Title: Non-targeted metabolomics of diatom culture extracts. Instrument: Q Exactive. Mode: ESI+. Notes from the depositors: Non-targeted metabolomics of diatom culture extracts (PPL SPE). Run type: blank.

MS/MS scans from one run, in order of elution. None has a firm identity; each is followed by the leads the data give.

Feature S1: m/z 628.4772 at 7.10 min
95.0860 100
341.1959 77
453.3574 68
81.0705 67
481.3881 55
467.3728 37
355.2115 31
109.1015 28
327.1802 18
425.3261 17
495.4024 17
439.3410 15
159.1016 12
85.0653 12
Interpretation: Tentative composition C35H66NO8+.

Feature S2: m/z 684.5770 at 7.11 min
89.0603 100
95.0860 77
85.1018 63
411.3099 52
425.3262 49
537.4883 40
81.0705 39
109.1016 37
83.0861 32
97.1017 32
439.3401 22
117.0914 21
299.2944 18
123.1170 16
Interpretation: Low-mass fragments fit 123.1170 C9H15+, 109.1016 C8H13+, 97.1017 C7H13+, 95.0860 C7H11+, 89.0603 C4H9O2+, 85.1018 C6H13+, 83.0861 C6H11+, 81.0705 C6H9+. Possible markers: 89.0603 (polyethylene glycol unit). No formula scored well. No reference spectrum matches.

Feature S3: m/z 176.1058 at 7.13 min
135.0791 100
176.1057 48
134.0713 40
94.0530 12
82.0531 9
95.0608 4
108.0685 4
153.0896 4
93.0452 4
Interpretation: Tentative composition C11H14NO+. This spectrum alone may not be enough to confirm it.

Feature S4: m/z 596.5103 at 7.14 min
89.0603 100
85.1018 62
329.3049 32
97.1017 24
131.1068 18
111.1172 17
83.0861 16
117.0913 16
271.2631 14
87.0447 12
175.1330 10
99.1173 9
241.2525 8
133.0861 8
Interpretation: Tentatively CCCCCCCCCCCCCCCOCC(C)OCC(C)OCC(C)OCCOCCOCCOCCO or a related isomer (C32H66O8, [M+NH4]+). Likely class: Organooxygen compounds. Confidence 0.51.

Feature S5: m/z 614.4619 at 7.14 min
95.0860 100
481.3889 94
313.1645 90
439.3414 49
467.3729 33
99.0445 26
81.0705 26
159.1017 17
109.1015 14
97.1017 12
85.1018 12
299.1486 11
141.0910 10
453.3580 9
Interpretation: Tentative composition C34H64NO8+.

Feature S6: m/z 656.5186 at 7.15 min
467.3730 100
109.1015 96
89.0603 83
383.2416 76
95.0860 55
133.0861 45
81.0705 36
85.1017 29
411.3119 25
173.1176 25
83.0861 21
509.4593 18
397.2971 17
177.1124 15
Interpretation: Low-mass fragments fit 109.1015 C8H13+, 95.0860 C7H11+, 89.0603 C4H9O2+, 85.1017 C6H13+, 83.0861 C6H11+, 81.0705 C6H9+. Possible markers: 89.0603 (polyethylene glycol unit). No formula scored well. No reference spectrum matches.

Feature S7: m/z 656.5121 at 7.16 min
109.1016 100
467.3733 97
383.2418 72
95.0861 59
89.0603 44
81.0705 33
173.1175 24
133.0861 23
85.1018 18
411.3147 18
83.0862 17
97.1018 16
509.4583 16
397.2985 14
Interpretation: Tentative composition C37H70NO8+.

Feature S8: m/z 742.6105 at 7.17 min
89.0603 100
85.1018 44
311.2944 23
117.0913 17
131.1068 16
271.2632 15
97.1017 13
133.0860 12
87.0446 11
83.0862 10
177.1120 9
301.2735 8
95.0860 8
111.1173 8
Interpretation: Low-mass fragments fit 111.1173 C8H15+, 97.1017 C7H13+, 95.0860 C7H11+, 89.0603 C4H9O2+, 87.0446 C4H7O2+, 85.1018 C6H13+, 83.0862 C6H11+. Possible markers: 89.0603 (polyethylene glycol unit). No formula scored well. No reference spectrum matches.

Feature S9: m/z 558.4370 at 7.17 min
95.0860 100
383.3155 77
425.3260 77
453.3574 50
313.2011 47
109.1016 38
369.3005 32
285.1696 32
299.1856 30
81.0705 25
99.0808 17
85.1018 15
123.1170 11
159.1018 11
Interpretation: Main product ions: 453.3574 C27H49O5+, 425.3260 C25H45O5+, 383.3155 C23H43O4+, 95.0860 C7H11+. Tentative composition C31H60NO7+.

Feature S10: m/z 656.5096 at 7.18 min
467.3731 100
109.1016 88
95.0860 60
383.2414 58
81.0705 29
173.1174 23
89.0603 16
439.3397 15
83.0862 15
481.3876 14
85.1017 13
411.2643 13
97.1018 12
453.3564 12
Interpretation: Tentative composition C37H70NO8+.

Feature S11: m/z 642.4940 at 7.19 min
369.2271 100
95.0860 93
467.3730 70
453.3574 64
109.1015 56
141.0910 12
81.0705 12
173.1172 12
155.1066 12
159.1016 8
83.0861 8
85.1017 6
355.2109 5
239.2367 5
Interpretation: Ion C36H68NO8+, likely [M+NH4]+ of C36H64O8; structure open. Likely class: Glycerolipids. Confidence 0.80.

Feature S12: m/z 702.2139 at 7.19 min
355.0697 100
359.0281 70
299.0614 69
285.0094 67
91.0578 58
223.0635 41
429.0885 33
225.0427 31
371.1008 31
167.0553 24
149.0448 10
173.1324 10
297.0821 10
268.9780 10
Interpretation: Likely siloxane background ion. Confidence 0.95.

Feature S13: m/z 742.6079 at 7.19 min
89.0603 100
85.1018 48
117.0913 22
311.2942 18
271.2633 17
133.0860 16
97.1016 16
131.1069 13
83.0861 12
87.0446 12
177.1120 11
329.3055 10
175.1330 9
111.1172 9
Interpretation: Ion C39H84NO11+, likely [M+NH4]+ of C39H80O11; structure open. Likely class: Organooxygen compounds. Confidence 0.85.

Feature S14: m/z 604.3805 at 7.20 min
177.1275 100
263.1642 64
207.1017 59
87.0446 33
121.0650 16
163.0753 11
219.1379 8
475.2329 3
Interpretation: [M+NH4]+ of C34H50O8, probably Cc1cc(CCC(=O)OCCOCCOCCOC(=O)CCc2cc(C)c(O)c(C(C)(C)C)c2)cc(C(C)(C)C)c1O. Likely class: Benzene and substituted derivatives. Confidence 0.84.
Structure candidates for C34H50O8 [M+NH4]+, most likely first: Cc1cc(CCC(=O)OCCOCCOCCOC(=O)CCc2cc(C)c(O)c(C(C)(C)C)c2)cc(C(C)(C)C)c1O, p=84% | none of these, p=16%

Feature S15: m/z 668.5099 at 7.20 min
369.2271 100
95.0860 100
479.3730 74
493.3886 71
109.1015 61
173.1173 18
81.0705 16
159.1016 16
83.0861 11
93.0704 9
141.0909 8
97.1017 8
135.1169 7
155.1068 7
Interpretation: Tentative composition C38H70NO8+.

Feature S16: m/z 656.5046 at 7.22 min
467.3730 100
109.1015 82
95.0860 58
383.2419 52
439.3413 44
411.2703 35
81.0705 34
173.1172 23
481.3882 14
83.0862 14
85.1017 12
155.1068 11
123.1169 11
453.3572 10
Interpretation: Tentative composition C37H70NO8+.

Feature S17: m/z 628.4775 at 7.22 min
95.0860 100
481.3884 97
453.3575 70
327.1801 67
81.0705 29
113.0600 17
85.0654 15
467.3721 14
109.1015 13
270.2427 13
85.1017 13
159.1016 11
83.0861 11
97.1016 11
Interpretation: Fragment formulas: 481.3884 C29H53O5+, 453.3575 C27H49O5+, 327.1801 C17H27O6+, 95.0860 C7H11+. Tentative composition C35H66NO8+.

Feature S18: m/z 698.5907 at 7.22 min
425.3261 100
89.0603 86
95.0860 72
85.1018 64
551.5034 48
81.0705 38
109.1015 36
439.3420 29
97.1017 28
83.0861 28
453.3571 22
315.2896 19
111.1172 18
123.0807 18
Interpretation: Ion C41H80NO7+, likely [M+NH4]+ of C41H76O7; structure open. Likely class: Glycerolipids. Confidence 0.87.

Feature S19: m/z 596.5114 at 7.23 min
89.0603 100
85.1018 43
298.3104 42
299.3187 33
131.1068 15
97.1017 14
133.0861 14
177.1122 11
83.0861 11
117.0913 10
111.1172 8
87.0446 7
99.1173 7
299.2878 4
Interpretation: Tentative composition C32H70NO8+. Likely class: Organooxygen compounds. Confidence 0.78.

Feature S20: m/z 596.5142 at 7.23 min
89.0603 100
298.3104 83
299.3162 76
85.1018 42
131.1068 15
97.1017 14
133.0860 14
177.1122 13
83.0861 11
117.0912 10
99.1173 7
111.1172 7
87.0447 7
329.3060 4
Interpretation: Tentative composition C32H70NO8+. Confidence 0.78.

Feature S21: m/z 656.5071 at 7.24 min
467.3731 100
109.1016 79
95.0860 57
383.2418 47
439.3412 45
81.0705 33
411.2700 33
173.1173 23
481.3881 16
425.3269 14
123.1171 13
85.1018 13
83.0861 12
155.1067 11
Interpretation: Tentative composition C37H70NO8+.

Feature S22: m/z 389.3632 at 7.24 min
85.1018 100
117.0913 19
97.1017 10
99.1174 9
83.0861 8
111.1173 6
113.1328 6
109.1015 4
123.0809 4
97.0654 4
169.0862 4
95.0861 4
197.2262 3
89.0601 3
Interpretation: Ion C23H49O4+, likely [M+H]+ of C23H48O4; structure open. Confidence 0.87.
Structure candidates for C23H48O4 [M+H]+, most likely first: CCCCCCCCCCCCCCOCC(C)OCC(C)OCC(C)O, p=6% | 2-[2-(2-heptadecoxyethoxy)ethoxy]ethanol, CCCCCCCCCCCCCCCCCOCCOCCOCCO, p=4% | none of these, p=90%

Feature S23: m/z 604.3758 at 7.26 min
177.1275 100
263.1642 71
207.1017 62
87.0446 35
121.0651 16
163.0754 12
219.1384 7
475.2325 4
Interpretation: Low-mass fragments fit 87.0446 C4H7O2+. Candidate ion formulas, none certain: C34H55NO6P+, score 0.42. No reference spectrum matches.

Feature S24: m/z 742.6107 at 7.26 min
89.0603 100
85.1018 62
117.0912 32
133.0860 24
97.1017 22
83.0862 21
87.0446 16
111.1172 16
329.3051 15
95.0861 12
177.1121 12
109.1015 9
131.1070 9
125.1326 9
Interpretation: Low-mass fragments fit 111.1172 C8H15+, 109.1015 C8H13+, 97.1017 C7H13+, 95.0861 C7H11+, 89.0603 C4H9O2+, 87.0446 C4H7O2+, 85.1018 C6H13+, 83.0862 C6H11+. Possible markers: 89.0603 (polyethylene glycol unit). No formula scored well. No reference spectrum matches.

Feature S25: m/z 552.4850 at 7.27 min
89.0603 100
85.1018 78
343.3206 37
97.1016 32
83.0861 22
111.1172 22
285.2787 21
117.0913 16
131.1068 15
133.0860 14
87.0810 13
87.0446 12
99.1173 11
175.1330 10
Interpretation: Ion C30H66NO7+, likely [M+NH4]+ of C30H62O7; structure open. Likely class: Organooxygen compounds. Confidence 0.92.
Structure candidates for C30H62O7 [M+NH4]+, most likely first: CCCCCCCCCCCCCCOCC(C)OCC(C)OCC(C)OCC(C)OCCOCCO, p=7% | CCCCCCCCCCCCCCOCCOCCOCC(C)OCC(C)OCC(C)OCC(C)O (in silico), p=4% | none of these, p=89%

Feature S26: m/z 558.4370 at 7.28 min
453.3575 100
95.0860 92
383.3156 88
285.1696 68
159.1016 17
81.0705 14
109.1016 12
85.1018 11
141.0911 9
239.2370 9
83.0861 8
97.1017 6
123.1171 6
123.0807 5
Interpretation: Tentative composition C31H60NO7+.

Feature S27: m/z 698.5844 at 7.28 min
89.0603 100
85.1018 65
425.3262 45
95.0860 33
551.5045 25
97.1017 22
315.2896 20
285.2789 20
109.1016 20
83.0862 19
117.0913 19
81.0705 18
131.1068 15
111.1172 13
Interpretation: Low-mass fragments fit 111.1172 C8H15+, 109.1016 C8H13+, 97.1017 C7H13+, 95.0860 C7H11+, 89.0603 C4H9O2+, 85.1018 C6H13+, 83.0862 C6H11+, 81.0705 C6H9+. Possible markers: 89.0603 (polyethylene glycol unit). Candidate ion formulas, none certain: C41H81NO5P+, score 0.37. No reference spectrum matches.

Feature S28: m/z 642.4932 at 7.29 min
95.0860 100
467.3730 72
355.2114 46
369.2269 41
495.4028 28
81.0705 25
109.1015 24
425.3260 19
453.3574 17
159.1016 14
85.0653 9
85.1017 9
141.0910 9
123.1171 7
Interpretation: Tentative composition C36H68NO8+.

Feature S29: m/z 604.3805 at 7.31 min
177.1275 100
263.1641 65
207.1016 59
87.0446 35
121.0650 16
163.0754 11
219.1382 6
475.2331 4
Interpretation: Fragments: 263.1641 C16H23O3+, 177.1275 C12H17O+. [M+NH4]+ of C34H50O8, probably Cc1cc(CCC(=O)OCCOCCOCCOC(=O)CCc2cc(C)c(O)c(C(C)(C)C)c2)cc(C(C)(C)C)c1O. Likely class: Benzene and substituted derivatives. Confidence 0.85.
Structure candidates for C34H50O8 [M+NH4]+, most likely first: Cc1cc(CCC(=O)OCCOCCOCCOC(=O)CCc2cc(C)c(O)c(C(C)(C)C)c2)cc(C(C)(C)C)c1O, p=85% | none of these, p=15%
